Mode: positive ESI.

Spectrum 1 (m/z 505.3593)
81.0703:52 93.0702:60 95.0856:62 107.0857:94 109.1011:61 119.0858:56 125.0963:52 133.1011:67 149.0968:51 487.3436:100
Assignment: By mass alone: 149.0968 C10H13O+, 133.1011 C10H13+, 125.0963 C8H13O+, 119.0858 C9H11+, 109.1011 C8H13+, 107.0857 C8H11+, 95.0856 C7H11+, 93.0702 C7H9+, 81.0703 C6H9+. Retention 5.3 min.

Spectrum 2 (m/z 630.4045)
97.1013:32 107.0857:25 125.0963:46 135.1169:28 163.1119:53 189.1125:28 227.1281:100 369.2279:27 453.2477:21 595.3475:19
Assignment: By mass alone: 163.1119 C11H15O+, 135.1169 C10H15+, 125.0963 C8H13O+, 107.0857 C8H11+, 97.1013 C7H13+. Ranked ion formulas (unconfirmed): C33H60NO8S+ 0.11. Retention 5.5 min.

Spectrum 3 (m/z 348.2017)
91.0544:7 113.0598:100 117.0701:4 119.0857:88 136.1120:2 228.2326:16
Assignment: Best ion formula, uncertain: C16H30NO7+. Confidence 0.79. Retention 4.6 min.
Annotated peaks: 91.0544: C7H7+; 113.0598: C6H9O2+; 119.0857: C9H11+

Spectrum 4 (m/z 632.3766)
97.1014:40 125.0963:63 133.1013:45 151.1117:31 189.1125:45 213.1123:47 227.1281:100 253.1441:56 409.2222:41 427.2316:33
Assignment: By mass alone: 151.1117 C10H15O+, 133.1013 C10H13+, 125.0963 C8H13O+, 97.1014 C7H13+. Ranked ion formulas (unconfirmed): C33H55NNaO9+ 0.15. Retention 5.3 min.

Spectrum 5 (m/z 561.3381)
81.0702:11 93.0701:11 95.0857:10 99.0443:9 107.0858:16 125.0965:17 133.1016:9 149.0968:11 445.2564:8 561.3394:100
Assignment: By mass alone: 149.0968 C10H13O+, 133.1016 C10H13+, 125.0965 C8H13O+, 107.0858 C8H11+, 99.0443 C5H7O2+, 95.0857 C7H11+, 93.0701 C7H9+, 81.0702 C6H9+. Ranked ion formulas (unconfirmed): C31H49N2O5S+ 0.09. Retention 5.0 min.

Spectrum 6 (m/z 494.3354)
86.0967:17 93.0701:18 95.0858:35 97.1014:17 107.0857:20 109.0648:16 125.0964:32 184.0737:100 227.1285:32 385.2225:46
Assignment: By mass alone: 125.0964 C8H13O+, 109.0648 C7H9O+, 107.0857 C8H11+, 97.1014 C7H13+, 95.0858 C7H11+, 93.0701 C7H9+, 86.0967 C5H12N+. Retention 5.3 min.

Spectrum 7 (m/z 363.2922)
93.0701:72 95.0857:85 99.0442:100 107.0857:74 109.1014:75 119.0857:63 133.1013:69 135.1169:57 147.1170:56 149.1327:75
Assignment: Best ion formula, uncertain: C23H39O3+. Confidence 0.77. Retention 4.5 min.
Annotated peaks: 93.0701: C7H9+; 95.0857: C7H11+; 99.0442: C5H7O2+; 107.0857: C8H11+; 109.1014: C8H13+; 119.0857: C9H11+; 133.1013: C10H13+; 135.1169: C10H15+; 147.1170: C11H15+; 149.1327: C11H17+

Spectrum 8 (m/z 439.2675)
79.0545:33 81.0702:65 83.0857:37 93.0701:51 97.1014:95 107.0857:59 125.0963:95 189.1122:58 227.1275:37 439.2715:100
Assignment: Best ion formula, uncertain: C24H39O7+. Confidence 0.74. Retention 4.8 min.
Annotated peaks: 79.0545: C6H7+; 81.0702: C6H9+; 83.0857: C6H11+; 93.0701: C7H9+; 97.1014: C7H13+; 107.0857: C8H11+; 125.0963: C8H13O+; 189.1122: C9H17O4+; 227.1275: C12H19O4+; 439.2715: C24H39O7+ precursor

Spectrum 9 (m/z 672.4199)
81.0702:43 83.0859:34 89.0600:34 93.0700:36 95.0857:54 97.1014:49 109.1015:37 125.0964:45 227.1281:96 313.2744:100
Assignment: Best ion formula, uncertain: C31H62NO14+. Retention 5.7 min.
Annotated peaks: 81.0702: C6H9+; 83.0859: C6H11+; 89.0600: C4H9O2+; 93.0700: C7H9+; 95.0857: C7H11+; 97.1014: C7H13+; 109.1015: C8H13+; 125.0964: C8H13O+; 227.1281: C12H19O4+; 313.2744: C19H37O3+

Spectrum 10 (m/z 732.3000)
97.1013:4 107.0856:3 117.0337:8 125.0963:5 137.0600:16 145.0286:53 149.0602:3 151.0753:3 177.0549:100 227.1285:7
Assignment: Tentatively COc1cc(C=CC(=O)OCC(Cc2ccc(O)c(OC)c2)C(COC(=O)C=Cc2ccc(O)c(OC)c2)Cc2ccc(O)c(OC)c2)ccc1O (C40H42O12, [M+NH4]+). Confidence 0.62. Retention 5.3 min.
Annotated peaks: 117.0337: C8H5O+; 125.0963: C8H13O+; 137.0600: C8H9O2+; 145.0286: C9H5O2+; 177.0549: C10H9O3+; 227.1285: C12H19O4+
Structure candidates for C40H42O12 [M+NH4]+, most likely first: COc1cc(C=CC(=O)OCC(Cc2ccc(O)c(OC)c2)C(COC(=O)C=Cc2ccc(O)c(OC)c2)Cc2ccc(O)c(OC)c2)ccc1O, p=0.62; COc1ccc(C=CC(=O)OCC(Cc2ccc(O)c(OC)c2)C(COC(=O)C=Cc2ccc(O)c(OC)c2)Cc2ccc(O)c(OC)c2)cc1O, p=0.07; other, p=0.31

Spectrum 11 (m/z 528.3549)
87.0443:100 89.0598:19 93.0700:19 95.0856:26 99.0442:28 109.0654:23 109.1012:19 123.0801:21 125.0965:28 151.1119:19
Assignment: Ion C28H50NO8+, likely [M+NH4]+ of C28H46O8; structure open. Confidence 0.76. Retention 5.0 min.
Annotated peaks: 87.0443: C4H7O2+; 93.0700: C7H9+; 95.0856: C7H11+; 99.0442: C5H7O2+; 109.0654: C7H9O+; 109.1012: C8H13+; 123.0801: C8H11O+; 125.0965: C8H13O+; 151.1119: C10H15O+

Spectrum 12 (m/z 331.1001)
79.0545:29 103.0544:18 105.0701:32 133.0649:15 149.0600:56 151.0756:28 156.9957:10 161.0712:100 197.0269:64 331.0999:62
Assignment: [M+H]+ of C18H18O4S, probably 4,4'-Sulfonylbis[2-(prop-2-en-1-yl)phenol], C=CCc1cc(S(=O)(=O)c2ccc(O)c(CC=C)c2)ccc1O. Confidence 0.79. Retention 4.8 min.
Annotated peaks: 79.0545: C6H7+; 103.0544: C8H7+; 105.0701: C8H9+; 133.0649: C9H9O+ (*c1ccc(O)c(CC=C)c1); 149.0600: C9H9O2+; 151.0756: C9H11O2+; 156.9957: C6H5O3S+; 197.0269: C9H9O3S+ (*S(=O)(=O)c1ccc(O)c(CC=C)c1); 331.0999: C18H19O4S+ precursor
Structure candidates for C18H18O4S [M+H]+, most likely first: 4,4'-Sulfonylbis[2-(prop-2-en-1-yl)phenol], C=CCc1cc(S(=O)(=O)c2ccc(O)c(CC=C)c2)ccc1O, p=0.79; 1-prop-2-enoxy-4-(4-prop-2-enoxyphenyl)sulfonylbenzene, C=CCOc1ccc(S(=O)(=O)c2ccc(OCC=C)cc2)cc1, p=0.12; other, p=0.09

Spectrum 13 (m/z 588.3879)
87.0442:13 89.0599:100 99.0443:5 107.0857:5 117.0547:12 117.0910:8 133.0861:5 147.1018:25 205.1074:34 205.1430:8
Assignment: By mass alone: 147.1018 C7H15O3+, 133.0861 C6H13O3+, 117.0910 C6H13O2+, 117.0547 C5H9O3+, 107.0857 C8H11+, 89.0599 C4H9O2+, 87.0442 C4H7O2+. Often a marker: 89.0599 (polyethylene glycol unit); isomers are possible. Ranked ion formulas (unconfirmed): C34H54NO7+ 0.21. Retention 4.4 min.

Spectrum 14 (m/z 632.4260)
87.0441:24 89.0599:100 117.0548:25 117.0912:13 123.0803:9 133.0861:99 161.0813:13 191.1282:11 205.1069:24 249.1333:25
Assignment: Best ion formula, uncertain: C29H62NO13+. Confidence 0.63. Retention 4.4 min.
Annotated peaks: 87.0441: C4H7O2+; 89.0599: C4H9O2+; 117.0548: C5H9O3+; 117.0912: C6H13O2+; 123.0803: C8H11O+; 133.0861: C6H13O3+; 161.0813: C7H13O4+; 191.1282: C9H19O4+; 205.1069: C9H17O5+; 249.1333: C11H21O6+

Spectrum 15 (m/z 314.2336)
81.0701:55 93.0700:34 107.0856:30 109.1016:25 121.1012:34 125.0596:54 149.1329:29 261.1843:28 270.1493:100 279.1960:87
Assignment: Best ion formula, uncertain: C17H32NO4+. Confidence 0.64. Retention 4.9 min.
Annotated peaks: 81.0701: C6H9+; 93.0700: C7H9+; 107.0856: C8H11+; 109.1016: C8H13+; 121.1012: C9H13+; 125.0596: C7H9O2+; 149.1329: C11H17+; 261.1843: C17H25O2+ loss of 2 H2O + NH3; 279.1960: C17H27O3+ loss of H2O + NH3

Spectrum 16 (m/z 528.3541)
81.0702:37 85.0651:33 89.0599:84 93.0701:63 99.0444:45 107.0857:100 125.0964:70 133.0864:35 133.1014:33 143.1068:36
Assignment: Ion C28H50NO8+, likely [M+NH4]+ of C28H46O8; structure open. Confidence 0.77. Retention 5.6 min.
Annotated peaks: 81.0702: C6H9+; 85.0651: C5H9O+; 93.0701: C7H9+; 99.0444: C5H7O2+; 107.0857: C8H11+; 125.0964: C8H13O+; 133.1014: C10H13+; 143.1068: C8H15O2+

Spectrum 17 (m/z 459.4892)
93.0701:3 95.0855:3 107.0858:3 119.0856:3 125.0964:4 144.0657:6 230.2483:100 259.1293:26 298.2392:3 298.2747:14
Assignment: Best ion formula, uncertain: C28H63N2O2+. A better scan would help confirm this. Confidence 0.74. Retention 5.2 min.
Annotated peaks: 230.2483: C14H32NO+

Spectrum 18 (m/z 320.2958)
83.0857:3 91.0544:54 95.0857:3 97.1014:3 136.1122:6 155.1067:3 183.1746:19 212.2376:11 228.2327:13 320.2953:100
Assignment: Ion C21H38NO+, likely [M]+ of C21H38NO; structure open. Confidence 0.71. Retention 4.6 min.
Annotated peaks: 83.0857: C6H11+; 91.0544: C7H7+; 95.0857: C7H11+; 97.1014: C7H13+; 136.1122: C9H14N+; 183.1746: C12H23O+; 212.2376: C14H30N+; 228.2327: C14H30NO+ loss of C7H8; 320.2953: C21H38NO+ precursor

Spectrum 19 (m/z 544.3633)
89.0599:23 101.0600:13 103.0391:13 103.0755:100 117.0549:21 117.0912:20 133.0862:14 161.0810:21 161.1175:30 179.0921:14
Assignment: By mass alone: 161.1175 C8H17O3+, 133.0862 C6H13O3+, 117.0912 C6H13O2+, 117.0549 C5H9O3+, 103.0755 C5H11O2+, 103.0391 C4H7O3+, 101.0600 C5H9O2+, 89.0599 C4H9O2+. Often a marker: 89.0599 (polyethylene glycol unit); isomers are possible. Retention 4.4 min.

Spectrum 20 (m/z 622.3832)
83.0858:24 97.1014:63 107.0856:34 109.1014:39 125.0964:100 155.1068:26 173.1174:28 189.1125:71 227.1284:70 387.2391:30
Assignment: Ion C30H56NO12+, likely [M+NH4]+ of C30H52O12; structure open. Confidence 0.80. Retention 4.9 min.
Annotated peaks: 83.0858: C6H11+; 97.1014: C7H13+; 107.0856: C8H11+; 109.1014: C8H13+; 125.0964: C8H13O+; 155.1068: C9H15O2+; 173.1174: C9H17O3+; 189.1125: C9H17O4+; 227.1284: C12H19O4+; 387.2391: C20H35O7+

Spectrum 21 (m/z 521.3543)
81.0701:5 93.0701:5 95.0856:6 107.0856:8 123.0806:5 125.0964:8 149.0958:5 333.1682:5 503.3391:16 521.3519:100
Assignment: By mass alone: 125.0964 C8H13O+, 123.0806 C8H11O+, 107.0856 C8H11+, 95.0856 C7H11+, 93.0701 C7H9+, 81.0701 C6H9+. Retention 4.8 min.

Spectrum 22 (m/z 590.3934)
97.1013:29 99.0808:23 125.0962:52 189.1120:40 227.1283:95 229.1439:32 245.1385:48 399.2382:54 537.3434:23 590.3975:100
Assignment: By mass alone: 125.0962 C8H13O+, 99.0808 C6H11O+, 97.1013 C7H13+. Ranked ion formulas (unconfirmed): C30H56NO10+ 0.18. Retention 4.3 min.

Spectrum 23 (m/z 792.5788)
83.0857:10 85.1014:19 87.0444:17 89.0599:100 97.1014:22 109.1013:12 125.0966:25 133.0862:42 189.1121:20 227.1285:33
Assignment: By mass alone: 133.0862 C6H13O3+, 125.0966 C8H13O+, 109.1013 C8H13+, 97.1014 C7H13+, 89.0599 C4H9O2+, 87.0444 C4H7O2+, 85.1014 C6H13+, 83.0857 C6H11+. Often a marker: 133.0862 (polyethylene glycol unit), 89.0599 (polyethylene glycol unit); isomers are possible. Retention 5.8 min.

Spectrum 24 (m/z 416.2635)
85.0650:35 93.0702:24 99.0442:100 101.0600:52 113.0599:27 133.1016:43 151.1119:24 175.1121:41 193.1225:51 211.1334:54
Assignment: Best ion formula, uncertain: C21H38NO7+. Confidence 0.63. Retention 4.6 min.
Annotated peaks: 85.0650: C5H9O+; 93.0702: C7H9+; 99.0442: C5H7O2+; 101.0600: C5H9O2+; 113.0599: C6H9O2+; 133.1016: C10H13+; 151.1119: C10H15O+; 175.1121: C12H15O+; 193.1225: C12H17O2+; 211.1334: C12H19O3+

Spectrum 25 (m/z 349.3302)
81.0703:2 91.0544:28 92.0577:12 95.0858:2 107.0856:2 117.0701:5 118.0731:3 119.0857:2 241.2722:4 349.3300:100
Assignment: The ion is C23H42NO+. What was isolated is the M+1 isotope of that ion. Confidence 0.91. Retention 5.6 min.

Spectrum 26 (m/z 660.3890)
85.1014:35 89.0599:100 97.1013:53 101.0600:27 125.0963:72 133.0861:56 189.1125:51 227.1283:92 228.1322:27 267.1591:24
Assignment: By mass alone: 133.0861 C6H13O3+, 125.0963 C8H13O+, 101.0600 C5H9O2+, 97.1013 C7H13+, 89.0599 C4H9O2+, 85.1014 C6H13+. Often a marker: 133.0861 (polyethylene glycol unit), 89.0599 (polyethylene glycol unit); isomers are possible. Retention 5.7 min.

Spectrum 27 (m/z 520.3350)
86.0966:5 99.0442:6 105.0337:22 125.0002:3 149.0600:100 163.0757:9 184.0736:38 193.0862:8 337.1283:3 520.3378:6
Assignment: By mass alone: 99.0442 C5H7O2+, 86.0966 C5H12N+. Retention 5.5 min.

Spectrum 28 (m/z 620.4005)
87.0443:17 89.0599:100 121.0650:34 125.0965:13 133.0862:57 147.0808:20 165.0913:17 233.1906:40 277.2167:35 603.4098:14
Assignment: Ion C31H58NO11+, likely [M+NH4]+ of C31H54O11; structure open. A better scan would help confirm this. Confidence 0.85. Retention 6.0 min.
Annotated peaks: 87.0443: C4H7O2+; 89.0599: C4H9O2+; 121.0650: C8H9O+; 125.0965: C8H13O+; 133.0862: C6H13O3+; 147.0808: C10H11O+; 165.0913: C10H13O2+; 233.1906: C16H25O+; 277.2167: C18H29O2+

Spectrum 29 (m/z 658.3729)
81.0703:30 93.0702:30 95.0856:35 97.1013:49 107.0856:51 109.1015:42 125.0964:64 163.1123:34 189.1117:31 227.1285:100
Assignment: By mass alone: 163.1123 C11H15O+, 125.0964 C8H13O+, 109.1015 C8H13+, 107.0856 C8H11+, 97.1013 C7H13+, 95.0856 C7H11+, 93.0702 C7H9+, 81.0703 C6H9+. Retention 5.6 min.

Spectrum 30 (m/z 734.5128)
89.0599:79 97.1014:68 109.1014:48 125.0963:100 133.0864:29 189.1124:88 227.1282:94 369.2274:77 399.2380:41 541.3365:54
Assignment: By mass alone: 133.0864 C6H13O3+, 125.0963 C8H13O+, 109.1014 C8H13+, 97.1014 C7H13+, 89.0599 C4H9O2+. Often a marker: 133.0864 (polyethylene glycol unit), 89.0599 (polyethylene glycol unit); isomers are possible. Retention 5.5 min.

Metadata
Species named by the depositors: Homo sapiens
Mass spectrometer: Q Exactive
This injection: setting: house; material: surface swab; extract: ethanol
Study: Homechem LCMS data
